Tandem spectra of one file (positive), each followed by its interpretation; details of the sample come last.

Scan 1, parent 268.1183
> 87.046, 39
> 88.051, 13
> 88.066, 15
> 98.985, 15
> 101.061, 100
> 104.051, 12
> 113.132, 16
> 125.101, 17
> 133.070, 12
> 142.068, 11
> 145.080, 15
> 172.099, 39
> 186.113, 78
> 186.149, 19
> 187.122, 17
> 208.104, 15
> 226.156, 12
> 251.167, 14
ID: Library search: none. No formula scored well. Low-mass fragments fit 113.132 C8H17+, 104.051 C7H6N+. Retention time: 10.3 min.

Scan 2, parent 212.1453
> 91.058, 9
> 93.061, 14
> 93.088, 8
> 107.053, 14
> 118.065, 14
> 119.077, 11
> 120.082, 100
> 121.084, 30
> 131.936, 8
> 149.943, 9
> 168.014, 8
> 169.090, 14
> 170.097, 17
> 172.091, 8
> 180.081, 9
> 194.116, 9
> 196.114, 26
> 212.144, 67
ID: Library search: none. No formula scored well. Low-mass fragments fit 170.097 C12H12N+, 120.082 C8H10N+. Retention time: 10.3 min.

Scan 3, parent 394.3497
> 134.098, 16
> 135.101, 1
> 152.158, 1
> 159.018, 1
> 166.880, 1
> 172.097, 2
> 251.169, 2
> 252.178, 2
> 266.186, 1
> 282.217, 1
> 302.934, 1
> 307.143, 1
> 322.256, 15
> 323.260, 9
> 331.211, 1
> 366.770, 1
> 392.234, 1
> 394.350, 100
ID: Best ion formula, uncertain: C28H44N+. Likely class: Benzene and substituted derivatives. Estimated probability 0.59. Retention time: 10.1 min.
Peak assignments: 322.256 C23H32N+; 394.350 C28H44N+ (precursor)

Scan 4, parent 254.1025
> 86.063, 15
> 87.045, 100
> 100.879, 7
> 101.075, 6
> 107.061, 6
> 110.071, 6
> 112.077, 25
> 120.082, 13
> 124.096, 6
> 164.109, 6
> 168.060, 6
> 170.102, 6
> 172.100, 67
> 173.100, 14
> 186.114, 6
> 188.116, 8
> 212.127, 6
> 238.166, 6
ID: Best ion formula, uncertain: C12H16NO5+. Much of the strong signal is not assigned to this ion. Retention time: 9.6 min.

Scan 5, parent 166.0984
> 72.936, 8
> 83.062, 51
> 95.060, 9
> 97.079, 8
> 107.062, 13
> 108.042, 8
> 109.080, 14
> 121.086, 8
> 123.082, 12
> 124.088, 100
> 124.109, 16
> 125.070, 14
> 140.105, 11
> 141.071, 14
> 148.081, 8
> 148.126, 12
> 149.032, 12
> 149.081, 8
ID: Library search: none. No formula scored well. Retention time: 9.9 min.

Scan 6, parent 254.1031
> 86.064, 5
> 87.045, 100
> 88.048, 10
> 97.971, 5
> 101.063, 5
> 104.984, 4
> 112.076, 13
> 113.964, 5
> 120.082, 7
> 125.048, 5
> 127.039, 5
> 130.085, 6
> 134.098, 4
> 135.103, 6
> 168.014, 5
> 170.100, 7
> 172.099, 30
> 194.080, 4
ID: Best ion formula, uncertain: C12H16NO5+. A better scan would help confirm this. Estimated probability 0.64. Retention time: 10.1 min.
Peak assignments: 87.045 C4H7O2+; 112.076 C6H10NO+; 120.082 C8H10N+; 127.039 C6H7O3+; 194.080 C10H12NO3+

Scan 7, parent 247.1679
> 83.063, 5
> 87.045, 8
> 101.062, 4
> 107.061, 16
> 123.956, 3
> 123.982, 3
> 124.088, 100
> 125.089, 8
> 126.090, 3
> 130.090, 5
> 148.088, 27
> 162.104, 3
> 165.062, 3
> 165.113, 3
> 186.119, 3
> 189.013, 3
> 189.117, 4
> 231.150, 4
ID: Best ion formula, uncertain: C12H19N6+. Estimated probability 0.74. Retention time: 9.7 min.
Peak assignments: 107.061 C6H7N2+; 148.088 C8H10N3+

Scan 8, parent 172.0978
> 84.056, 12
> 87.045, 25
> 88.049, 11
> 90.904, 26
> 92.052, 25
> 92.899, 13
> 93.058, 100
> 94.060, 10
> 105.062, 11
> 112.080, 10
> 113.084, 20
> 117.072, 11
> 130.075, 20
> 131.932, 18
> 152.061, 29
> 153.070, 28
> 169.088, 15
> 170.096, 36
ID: Best ion formula, uncertain: C8H14NO3+. A better scan would help confirm this. Much of the strong signal is not assigned to this ion. Retention time: 10.0 min.

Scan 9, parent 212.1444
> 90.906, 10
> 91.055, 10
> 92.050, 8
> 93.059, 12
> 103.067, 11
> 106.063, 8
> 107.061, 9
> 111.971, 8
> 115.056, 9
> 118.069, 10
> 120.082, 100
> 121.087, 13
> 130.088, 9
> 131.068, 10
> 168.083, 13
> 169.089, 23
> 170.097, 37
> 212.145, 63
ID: C15H18N+; most likely C15H17N as [M+H]+. No structure assigned. Estimated probability 0.78. Retention time: 9.7 min.
Possible structures for C15H17N [M+H]+ (probability): 0.15 2-(4-phenylbutyl)pyridine, c1ccc(CCCCc2ccccn2)cc1; 0.04 N-phenyl-4-propan-2-ylaniline, CC(C)c1ccc(Nc2ccccc2)cc1; 0.81 other
Peak assignments: 91.055 C7H7+; 92.050 C6H6N+; 120.082 C8H10N+; 170.097 C12H12N+; 212.145 C15H18N+ (precursor)

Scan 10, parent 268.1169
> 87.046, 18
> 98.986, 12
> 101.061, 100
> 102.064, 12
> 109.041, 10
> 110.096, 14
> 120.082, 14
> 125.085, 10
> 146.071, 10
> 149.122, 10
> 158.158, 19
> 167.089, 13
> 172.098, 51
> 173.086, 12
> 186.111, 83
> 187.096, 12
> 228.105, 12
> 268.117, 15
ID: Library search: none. No formula scored well. Retention time: 9.7 min.

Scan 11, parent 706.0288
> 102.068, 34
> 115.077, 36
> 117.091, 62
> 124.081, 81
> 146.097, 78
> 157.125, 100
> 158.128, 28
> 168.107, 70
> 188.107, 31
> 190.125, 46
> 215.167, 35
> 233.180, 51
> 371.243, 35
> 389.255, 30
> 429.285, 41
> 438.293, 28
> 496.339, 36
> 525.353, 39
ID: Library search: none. No formula scored well. Low-mass fragments fit 146.097 C10H12N+. Retention time: 10.1 min.

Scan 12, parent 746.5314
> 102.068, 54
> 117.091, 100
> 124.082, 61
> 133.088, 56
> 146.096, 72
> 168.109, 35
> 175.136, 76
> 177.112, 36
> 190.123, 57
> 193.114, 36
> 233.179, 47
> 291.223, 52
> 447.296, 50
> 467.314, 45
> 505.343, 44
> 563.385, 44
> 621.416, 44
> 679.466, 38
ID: Best ion formula, uncertain: C36H76NO14+. This spectrum alone may not be enough to confirm it. Estimated probability 0.52. Retention time: 9.4 min.
Peak assignments: 117.091 C6H13O2+; 177.112 C8H17O4+; 190.123 C12H16NO+; 679.466 C35H67O12+

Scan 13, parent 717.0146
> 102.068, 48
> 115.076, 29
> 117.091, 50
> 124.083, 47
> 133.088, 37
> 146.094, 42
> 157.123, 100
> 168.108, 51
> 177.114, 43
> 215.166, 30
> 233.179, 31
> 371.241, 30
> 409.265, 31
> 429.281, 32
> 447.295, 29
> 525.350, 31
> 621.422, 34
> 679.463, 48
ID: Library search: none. No formula scored well. Retention time: 10.0 min.

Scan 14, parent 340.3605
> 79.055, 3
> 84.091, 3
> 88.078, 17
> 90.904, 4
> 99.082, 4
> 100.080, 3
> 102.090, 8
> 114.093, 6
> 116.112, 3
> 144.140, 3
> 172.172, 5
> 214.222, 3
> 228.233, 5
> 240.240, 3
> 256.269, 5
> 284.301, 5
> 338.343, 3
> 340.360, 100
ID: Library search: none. No formula scored well. Precursor loses C4H8 to 284.301. Low-mass fragments fit 144.140 C8H18NO+, 99.082 C6H11O+, 79.055 C6H7+. Retention time: 10.2 min.

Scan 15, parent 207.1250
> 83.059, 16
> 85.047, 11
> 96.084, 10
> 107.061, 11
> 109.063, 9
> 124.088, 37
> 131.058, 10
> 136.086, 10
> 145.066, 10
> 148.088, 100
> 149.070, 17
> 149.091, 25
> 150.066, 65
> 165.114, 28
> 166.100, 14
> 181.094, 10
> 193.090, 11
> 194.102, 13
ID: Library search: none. Ranked ion formulas (unconfirmed): C10H15N4O+ (63% of fragment height). Precursor loses C2H2O to 165.114. Retention time: 10.0 min.

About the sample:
Source: Bacillus subtilis with Zea mays
Acquired on: maXis
Preparation in this study: Rhizosphere extracted with 80% methanol; maXis QTOF, C18 column, positive mode, 5 µL injection.
Treatment: Bacillus subtilis inoculation
Method: C18 column, positive mode, maXis
Material: maize rhizosphere
Extract: 80% methanol
Dataset: 2015 10 05 BacilliInteractions
MassIVE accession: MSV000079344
